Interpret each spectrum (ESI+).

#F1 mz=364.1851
98.0217 -> I=4
195.0742 -> I=84 [C7H12N2NaO3+]
237.1211 -> I=33 [C10H18N2NaO3+]
334.1739 -> I=98 [C15H25N3NaO4+]
364.1839 -> I=100 [C16H27N3NaO5+ (precursor)]
Identity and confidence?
Tentative composition C16H27N3NaO5+. (p = 0.66). RT 212 s.

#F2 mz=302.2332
97.1017 -> I=3 [C7H13+]
114.0554 -> I=4 [C5H8NO2+]
116.0710 -> I=5 [C5H10NO2+]
130.0654 -> I=2 [C9H8N+]
132.0810 -> I=4 [C9H10N+]
144.0809 -> I=3 [C10H10N+]
155.1432 -> I=4 [C10H19O+]
159.0919 -> I=17
170.0602 -> I=5
258.1467 -> I=3
266.2116 -> I=13 [C16H28NO2+]
284.2221 -> I=22 [C16H30NO3+]
285.1236 -> I=11
302.2327 -> I=100 [C16H32NO4+ (precursor)]
What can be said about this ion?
C16H32NO4+; most likely C16H31NO4 as [M+H]+. No structure assigned. (p = 0.83). RT 214 s.

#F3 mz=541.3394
84.0814 -> I=6 [C5H10N+]
112.1125 -> I=19 [C7H14N+]
129.1389 -> I=17 [C7H17N2+]
151.0755 -> I=4 [C9H11O2+]
155.1180 -> I=5 [C8H15N2O+]
191.0704 -> I=62 [C11H11O3+]
206.1178 -> I=4 [C12H16NO2+]
247.1446 -> I=5 [C14H19N2O2+]
248.1281 -> I=14 [C14H18NO3+]
277.1914 -> I=4 [C16H25N2O2+]
319.2019 -> I=6 [C18H27N2O3+]
362.2445 -> I=5 [C20H32N3O3+]
377.2551 -> I=12 [C20H33N4O3+]
541.3395 -> I=100 [C30H45N4O5+ (precursor)]
Best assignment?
C30H45N4O5+; most likely C30H44N4O5 as [M+H]+. No structure assigned. (p = 0.90). RT 215 s.

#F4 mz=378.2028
84.0815 -> I=7 [C5H10N+]
86.0971 -> I=8 [C5H12N+]
88.0764 -> I=10 [C4H10NO+]
116.0710 -> I=16 [C5H10NO2+]
120.0811 -> I=11 [C8H10N+]
147.0917 -> I=11 [C9H11N2+]
163.0867 -> I=7 [C9H11N2O+]
177.1026 -> I=8 [C10H13N2O+]
203.0817 -> I=32 [C11H11N2O2+]
263.1399 -> I=7 [C14H19N2O3+]
332.2110 -> I=8
334.1756 -> I=7 [C17H24N3O4+]
360.2335 -> I=10
378.2010 -> I=100 [C19H28N3O5+ (precursor)]
Which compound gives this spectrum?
Tentative composition C19H28N3O5+. This ion alone may not settle the call. (p = 0.68). RT 231 s.

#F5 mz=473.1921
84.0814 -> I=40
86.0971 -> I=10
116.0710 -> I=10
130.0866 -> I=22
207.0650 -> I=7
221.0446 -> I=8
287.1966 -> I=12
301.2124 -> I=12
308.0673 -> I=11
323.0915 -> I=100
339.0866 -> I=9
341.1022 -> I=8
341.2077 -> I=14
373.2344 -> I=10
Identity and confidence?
Small ions: 130.0866 C6H12NO2+, 116.0710 C5H10NO2+, 86.0971 C5H12N+, 84.0814 C5H10N+. Commonly read as 84.0814 (lysine or pipecolate immonium), though other structures fit. Formula candidates: C19H34N2NaO8S+, score 0.08. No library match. RT 234 s.

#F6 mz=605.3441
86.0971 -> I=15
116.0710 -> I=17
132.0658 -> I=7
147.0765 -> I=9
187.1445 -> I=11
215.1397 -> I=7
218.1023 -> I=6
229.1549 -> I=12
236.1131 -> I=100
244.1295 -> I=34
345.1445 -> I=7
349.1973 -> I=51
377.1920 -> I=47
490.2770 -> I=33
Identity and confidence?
Small ions: 147.0765 C5H11N2O3+, 132.0658 C5H10NO3+, 116.0710 C5H10NO2+, 86.0971 C5H12N+. No confident formula. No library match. RT 237 s.

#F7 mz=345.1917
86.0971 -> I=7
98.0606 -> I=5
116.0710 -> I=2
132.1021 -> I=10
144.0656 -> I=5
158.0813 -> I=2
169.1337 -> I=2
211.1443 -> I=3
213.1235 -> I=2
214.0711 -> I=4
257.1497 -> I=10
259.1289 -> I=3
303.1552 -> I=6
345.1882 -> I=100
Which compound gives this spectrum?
Small ions: 158.0813 C7H12NO3+, 144.0656 C6H10NO3+, 132.1021 C6H14NO2+, 116.0710 C5H10NO2+, 98.0606 C5H8NO+, 86.0971 C5H12N+. Commonly read as 86.0971 (leucine or isoleucine immonium), though other structures fit. No confident formula. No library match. RT 238 s.

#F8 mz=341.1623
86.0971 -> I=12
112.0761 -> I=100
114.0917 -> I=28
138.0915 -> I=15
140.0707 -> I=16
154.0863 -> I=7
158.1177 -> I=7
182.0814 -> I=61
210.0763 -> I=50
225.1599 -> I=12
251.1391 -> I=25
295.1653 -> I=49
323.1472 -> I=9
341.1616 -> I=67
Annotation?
Small ions: 138.0915 C8H12NO+, 114.0917 C6H12NO+, 112.0761 C6H10NO+, 86.0971 C5H12N+. Formula candidates: C16H26N2O4P+, score 0.34. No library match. RT 245 s.

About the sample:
Sample origin: Mus musculus
Acquired on: Q Exactive
Study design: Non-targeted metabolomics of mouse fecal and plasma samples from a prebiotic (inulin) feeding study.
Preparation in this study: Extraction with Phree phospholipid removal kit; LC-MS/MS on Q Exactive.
Extract: Phree phospholipid removal kit
Material: feces
Treatment: inulin prebiotic
Data set: Plasma and Fecal Samples
